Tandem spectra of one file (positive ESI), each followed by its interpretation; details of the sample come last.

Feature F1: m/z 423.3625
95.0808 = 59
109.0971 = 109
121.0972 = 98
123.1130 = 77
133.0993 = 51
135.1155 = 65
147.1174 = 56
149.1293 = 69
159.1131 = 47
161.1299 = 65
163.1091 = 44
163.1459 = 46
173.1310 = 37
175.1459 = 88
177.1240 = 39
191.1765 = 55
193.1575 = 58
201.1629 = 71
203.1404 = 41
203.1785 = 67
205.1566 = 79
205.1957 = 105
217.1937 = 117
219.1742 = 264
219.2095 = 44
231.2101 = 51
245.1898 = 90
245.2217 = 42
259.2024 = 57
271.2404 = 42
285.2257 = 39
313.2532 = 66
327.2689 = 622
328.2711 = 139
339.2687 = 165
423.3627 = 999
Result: C30H47O+; most likely C30H46O as [M+H]+. No structure assigned. tR 6.0 min.
Fragment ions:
  423.3627 C30H47O+ precursor
  339.2687 C24H35O+ (loss of C6H12)
  327.2689 C23H35O+ (loss of C7H12)
  313.2532 C22H33O+ (loss of C8H14)
  271.2404 C20H31+ (loss of C10H16O)
  259.2024 C18H27O+ (loss of C12H20)
  245.1898 C17H25O+ (loss of C13H22)
  231.2101 C17H27+ (loss of C13H20O)
  219.2095 C16H27+
  219.1742 C15H23O+
  217.1937 C16H25+
  205.1957 C15H25+
  205.1566 C14H21O+
  203.1785 C15H23+
  203.1404 C14H19O+
  201.1629 C15H21+
  193.1575 C13H21O+
  191.1765 C14H23+
  175.1459 C13H19+
  173.1310 C13H17+
  163.1459 C12H19+
  147.1174 C11H15+
  135.1155 C10H15+
  133.0993 C10H13+

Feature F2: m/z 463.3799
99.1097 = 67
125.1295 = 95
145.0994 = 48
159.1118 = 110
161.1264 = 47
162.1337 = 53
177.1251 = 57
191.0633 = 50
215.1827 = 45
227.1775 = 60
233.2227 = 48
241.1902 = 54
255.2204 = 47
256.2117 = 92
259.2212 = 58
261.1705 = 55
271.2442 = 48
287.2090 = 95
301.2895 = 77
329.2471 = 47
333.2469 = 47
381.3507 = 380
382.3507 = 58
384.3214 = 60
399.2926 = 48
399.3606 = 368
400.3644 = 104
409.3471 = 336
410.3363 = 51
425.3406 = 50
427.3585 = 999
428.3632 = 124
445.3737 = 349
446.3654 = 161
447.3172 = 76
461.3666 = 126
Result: Ion formula probably C29H51O4+. tR 5.8 min.
Fragment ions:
  427.3585 C29H47O2+ (loss of 2 H2O)
  409.3471 C29H45O+ (loss of 3 H2O)
  399.3606 C28H47O+ (loss of CH2O2 + H2O)
  381.3507 C28H45+ (loss of CH6O4)
  301.2895 C22H37+ (loss of C7H14O4)
  227.1775 C17H23+
  177.1251 C12H17O+
  145.0994 C11H13+

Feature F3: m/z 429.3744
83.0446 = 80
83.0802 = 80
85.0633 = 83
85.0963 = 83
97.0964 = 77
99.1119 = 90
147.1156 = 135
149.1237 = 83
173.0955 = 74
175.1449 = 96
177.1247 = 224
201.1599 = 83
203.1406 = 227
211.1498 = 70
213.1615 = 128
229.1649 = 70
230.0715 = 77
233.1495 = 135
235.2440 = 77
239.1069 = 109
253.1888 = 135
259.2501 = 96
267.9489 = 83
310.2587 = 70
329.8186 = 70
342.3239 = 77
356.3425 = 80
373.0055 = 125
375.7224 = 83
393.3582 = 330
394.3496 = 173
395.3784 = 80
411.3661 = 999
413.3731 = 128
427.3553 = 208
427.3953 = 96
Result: Ion formula probably C29H49O2+. tR 6.0 min.

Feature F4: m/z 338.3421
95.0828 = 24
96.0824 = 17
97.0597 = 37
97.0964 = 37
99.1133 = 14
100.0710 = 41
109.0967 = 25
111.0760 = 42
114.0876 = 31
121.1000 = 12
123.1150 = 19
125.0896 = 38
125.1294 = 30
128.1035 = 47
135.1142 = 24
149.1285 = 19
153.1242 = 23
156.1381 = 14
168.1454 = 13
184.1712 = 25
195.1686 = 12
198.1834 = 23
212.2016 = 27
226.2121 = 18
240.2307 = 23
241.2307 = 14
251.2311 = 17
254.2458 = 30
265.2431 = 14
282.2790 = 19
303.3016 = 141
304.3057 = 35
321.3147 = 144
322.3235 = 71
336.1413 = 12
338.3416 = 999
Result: Composition C22H44NO+; not identified further. This scan alone may not settle the call. tR 5.9 min.

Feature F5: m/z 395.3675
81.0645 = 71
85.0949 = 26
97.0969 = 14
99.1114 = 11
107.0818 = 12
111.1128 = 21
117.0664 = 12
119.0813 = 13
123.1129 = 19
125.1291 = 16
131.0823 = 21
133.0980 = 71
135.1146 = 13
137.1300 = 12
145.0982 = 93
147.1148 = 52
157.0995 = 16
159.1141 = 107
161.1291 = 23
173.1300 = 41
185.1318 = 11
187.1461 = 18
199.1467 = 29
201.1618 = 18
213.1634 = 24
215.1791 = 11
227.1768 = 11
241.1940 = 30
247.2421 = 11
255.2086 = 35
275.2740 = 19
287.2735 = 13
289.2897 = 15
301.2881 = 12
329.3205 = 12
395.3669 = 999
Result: Ion formula probably C29H47+. This scan alone may not settle the call. tR 6.0 min.

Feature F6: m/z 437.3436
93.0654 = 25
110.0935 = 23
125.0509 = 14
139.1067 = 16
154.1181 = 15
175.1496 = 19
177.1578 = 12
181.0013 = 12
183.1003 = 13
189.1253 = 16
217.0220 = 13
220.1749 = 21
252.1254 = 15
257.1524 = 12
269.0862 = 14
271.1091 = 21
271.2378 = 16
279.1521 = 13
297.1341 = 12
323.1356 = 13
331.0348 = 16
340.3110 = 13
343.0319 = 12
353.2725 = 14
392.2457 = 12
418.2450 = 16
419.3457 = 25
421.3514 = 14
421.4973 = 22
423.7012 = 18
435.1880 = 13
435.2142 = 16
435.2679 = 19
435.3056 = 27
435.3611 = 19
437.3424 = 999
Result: Ion formula probably C30H45O2+. This scan alone may not settle the call. tR 5.7 min.

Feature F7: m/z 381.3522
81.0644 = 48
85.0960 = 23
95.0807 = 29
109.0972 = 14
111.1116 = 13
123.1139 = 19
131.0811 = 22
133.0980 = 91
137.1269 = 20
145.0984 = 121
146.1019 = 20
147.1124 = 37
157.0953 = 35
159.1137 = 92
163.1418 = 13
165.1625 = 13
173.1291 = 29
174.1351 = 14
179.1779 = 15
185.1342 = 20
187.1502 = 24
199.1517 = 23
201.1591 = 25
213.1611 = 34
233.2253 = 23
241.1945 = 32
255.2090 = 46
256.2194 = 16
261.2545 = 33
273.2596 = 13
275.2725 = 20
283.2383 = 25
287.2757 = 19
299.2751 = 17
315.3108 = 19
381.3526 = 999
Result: Ion formula probably C28H45+. This scan alone may not settle the call. tR 5.8 min.

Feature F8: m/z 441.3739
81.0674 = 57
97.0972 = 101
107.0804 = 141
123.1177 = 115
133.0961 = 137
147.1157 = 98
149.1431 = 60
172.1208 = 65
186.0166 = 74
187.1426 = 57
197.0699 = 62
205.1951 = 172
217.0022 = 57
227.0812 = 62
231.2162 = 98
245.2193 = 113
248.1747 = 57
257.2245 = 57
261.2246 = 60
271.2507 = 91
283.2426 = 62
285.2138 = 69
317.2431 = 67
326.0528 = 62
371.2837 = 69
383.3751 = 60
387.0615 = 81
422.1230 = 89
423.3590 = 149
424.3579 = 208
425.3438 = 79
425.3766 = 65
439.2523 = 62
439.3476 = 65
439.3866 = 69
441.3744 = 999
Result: Ion formula probably C30H49O2+. tR 6.0 min.

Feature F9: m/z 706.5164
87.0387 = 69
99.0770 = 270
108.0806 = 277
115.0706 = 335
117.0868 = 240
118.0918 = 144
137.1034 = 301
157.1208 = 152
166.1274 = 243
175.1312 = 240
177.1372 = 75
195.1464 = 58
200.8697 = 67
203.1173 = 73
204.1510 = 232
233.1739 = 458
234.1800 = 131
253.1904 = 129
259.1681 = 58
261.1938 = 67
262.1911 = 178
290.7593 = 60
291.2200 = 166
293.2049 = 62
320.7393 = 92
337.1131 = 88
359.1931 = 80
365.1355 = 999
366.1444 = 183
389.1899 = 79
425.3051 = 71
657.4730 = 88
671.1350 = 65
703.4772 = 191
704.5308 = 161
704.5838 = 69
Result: Ion formula probably C41H73NO6P+. Another ion of the same compound would help confirm this. tR 6.0 min.

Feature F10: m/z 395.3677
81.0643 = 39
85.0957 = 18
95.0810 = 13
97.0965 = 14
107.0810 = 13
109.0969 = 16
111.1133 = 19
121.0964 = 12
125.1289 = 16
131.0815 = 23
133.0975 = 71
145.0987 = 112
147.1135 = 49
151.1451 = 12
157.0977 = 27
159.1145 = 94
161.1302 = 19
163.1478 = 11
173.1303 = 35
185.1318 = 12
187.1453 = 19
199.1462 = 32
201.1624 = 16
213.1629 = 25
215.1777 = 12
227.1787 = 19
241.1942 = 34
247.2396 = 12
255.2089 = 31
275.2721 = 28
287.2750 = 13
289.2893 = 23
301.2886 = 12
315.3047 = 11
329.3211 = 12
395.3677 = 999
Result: Ion formula probably C29H47+. tR 6.0 min.

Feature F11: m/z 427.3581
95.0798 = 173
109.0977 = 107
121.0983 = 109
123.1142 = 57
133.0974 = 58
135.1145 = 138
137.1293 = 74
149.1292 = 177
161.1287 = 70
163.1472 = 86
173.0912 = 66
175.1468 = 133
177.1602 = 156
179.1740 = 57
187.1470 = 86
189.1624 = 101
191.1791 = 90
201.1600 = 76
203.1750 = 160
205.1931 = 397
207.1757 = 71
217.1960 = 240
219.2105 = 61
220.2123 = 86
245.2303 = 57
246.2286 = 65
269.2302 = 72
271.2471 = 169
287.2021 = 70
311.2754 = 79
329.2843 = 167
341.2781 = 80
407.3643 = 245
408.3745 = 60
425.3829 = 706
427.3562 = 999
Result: Ion formula probably C29H47O2+. This scan alone may not settle the call. tR 5.9 min.

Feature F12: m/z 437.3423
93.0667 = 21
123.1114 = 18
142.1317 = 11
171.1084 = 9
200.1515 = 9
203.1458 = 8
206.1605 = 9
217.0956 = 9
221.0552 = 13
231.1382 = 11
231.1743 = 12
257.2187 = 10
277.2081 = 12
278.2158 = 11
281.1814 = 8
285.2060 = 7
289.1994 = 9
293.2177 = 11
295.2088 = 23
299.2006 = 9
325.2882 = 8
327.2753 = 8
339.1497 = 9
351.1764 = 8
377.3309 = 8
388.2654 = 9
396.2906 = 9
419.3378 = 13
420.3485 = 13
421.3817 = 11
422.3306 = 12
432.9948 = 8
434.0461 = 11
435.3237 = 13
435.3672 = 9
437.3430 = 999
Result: Ion formula probably C30H45O2+. This scan alone may not settle the call. tR 5.7 min.

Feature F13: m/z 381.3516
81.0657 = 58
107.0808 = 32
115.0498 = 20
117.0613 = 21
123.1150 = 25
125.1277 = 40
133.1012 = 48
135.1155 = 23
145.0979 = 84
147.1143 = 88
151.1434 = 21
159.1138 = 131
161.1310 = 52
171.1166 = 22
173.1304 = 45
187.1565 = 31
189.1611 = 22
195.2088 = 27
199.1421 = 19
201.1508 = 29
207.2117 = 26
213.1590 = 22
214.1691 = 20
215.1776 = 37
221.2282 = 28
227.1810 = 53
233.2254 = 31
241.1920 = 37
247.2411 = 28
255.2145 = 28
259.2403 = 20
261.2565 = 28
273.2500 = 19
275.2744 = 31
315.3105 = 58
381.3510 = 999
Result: Ion formula probably C28H45+. tR 5.8 min.

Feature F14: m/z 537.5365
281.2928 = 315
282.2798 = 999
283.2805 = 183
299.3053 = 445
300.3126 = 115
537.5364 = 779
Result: Tentatively N-[2-(hexadecanoylamino)ethyl]hexadecanamide, CCCCCCCCCCCCCCCC(=O)NCCNC(=O)CCCCCCCCCCCCCCC or a related isomer (C34H68N2O2, [M+H]+). tR 6.0 min.
Fragment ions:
  537.5364 C34H69N2O2+ precursor
  299.3053 C18H39N2O+
  282.2798 C18H36NO+
  281.2928 C18H37N2+
Possible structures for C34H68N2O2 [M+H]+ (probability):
  N-[2-(hexadecanoylamino)ethyl]hexadecanamide, CCCCCCCCCCCCCCCC(=O)NCCNC(=O)CCCCCCCCCCCCCCC 66%
  none of these 34%

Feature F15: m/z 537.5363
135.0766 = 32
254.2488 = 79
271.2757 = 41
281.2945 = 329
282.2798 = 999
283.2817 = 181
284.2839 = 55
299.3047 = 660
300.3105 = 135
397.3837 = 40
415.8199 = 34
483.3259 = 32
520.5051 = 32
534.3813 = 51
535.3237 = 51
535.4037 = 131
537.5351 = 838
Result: Tentatively N-[2-(hexadecanoylamino)ethyl]hexadecanamide, CCCCCCCCCCCCCCCC(=O)NCCNC(=O)CCCCCCCCCCCCCCC or a related isomer (C34H68N2O2, [M+H]+). tR 6.0 min.
Fragment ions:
  537.5351 C34H69N2O2+ precursor
  299.3047 C18H39N2O+
  282.2798 C18H36NO+
  281.2945 C18H37N2+
  271.2757 C16H35N2O+
  254.2488 C16H32NO+
Possible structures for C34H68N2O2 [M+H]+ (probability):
  N-[2-(hexadecanoylamino)ethyl]hexadecanamide, CCCCCCCCCCCCCCCC(=O)NCCNC(=O)CCCCCCCCCCCCCCC 64%
  none of these 36%

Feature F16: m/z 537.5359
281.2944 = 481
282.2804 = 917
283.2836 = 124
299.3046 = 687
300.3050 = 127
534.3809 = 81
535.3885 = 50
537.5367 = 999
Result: Tentatively N-[2-(hexadecanoylamino)ethyl]hexadecanamide, CCCCCCCCCCCCCCCC(=O)NCCNC(=O)CCCCCCCCCCCCCCC or a related isomer (C34H68N2O2, [M+H]+). tR 6.0 min.
Fragment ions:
  537.5367 C34H69N2O2+ precursor
  299.3046 C18H39N2O+
  282.2804 C18H36NO+
  281.2944 C18H37N2+
Possible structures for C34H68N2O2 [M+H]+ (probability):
  N-[2-(hexadecanoylamino)ethyl]hexadecanamide, CCCCCCCCCCCCCCCC(=O)NCCNC(=O)CCCCCCCCCCCCCCC 66%
  none of these 34%

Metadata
Sample origin: Homo sapiens
Mass spectrometer: maXis
Material: skin
Clinical group: healthy
Study: DrugMetabolism
